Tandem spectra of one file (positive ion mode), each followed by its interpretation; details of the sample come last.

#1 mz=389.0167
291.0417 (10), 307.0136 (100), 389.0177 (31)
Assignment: Tentative composition C16H12F2KN2O3S+. Another ion of the same compound would help confirm this. Estimated probability 0.70. RT 0.4 min.
Annotated peaks: 307.0136 C12H10F2KN2OS+ (C4H2O2 lost) | 389.0177 precursor

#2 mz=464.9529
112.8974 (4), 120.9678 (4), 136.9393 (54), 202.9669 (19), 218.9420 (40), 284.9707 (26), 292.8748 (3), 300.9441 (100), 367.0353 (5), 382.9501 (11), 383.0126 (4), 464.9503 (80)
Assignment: Reads as inorganic or metal-containing ion. Estimated probability 0.80. RT 0.4 min.

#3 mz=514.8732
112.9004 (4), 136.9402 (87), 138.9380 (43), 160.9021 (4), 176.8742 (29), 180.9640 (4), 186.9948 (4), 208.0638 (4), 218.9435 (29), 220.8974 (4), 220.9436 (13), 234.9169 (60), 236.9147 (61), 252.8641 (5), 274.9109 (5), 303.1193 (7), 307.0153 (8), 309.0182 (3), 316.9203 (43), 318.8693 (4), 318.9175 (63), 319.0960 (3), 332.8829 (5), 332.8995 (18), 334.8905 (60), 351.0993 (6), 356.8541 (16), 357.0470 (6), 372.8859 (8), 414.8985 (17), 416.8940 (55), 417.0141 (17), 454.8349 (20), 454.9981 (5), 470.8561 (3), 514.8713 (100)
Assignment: Reads as inorganic or metal-containing ion. Estimated probability 0.80. RT 0.4 min.

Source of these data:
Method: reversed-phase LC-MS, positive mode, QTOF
Run type: pooled QC
Project: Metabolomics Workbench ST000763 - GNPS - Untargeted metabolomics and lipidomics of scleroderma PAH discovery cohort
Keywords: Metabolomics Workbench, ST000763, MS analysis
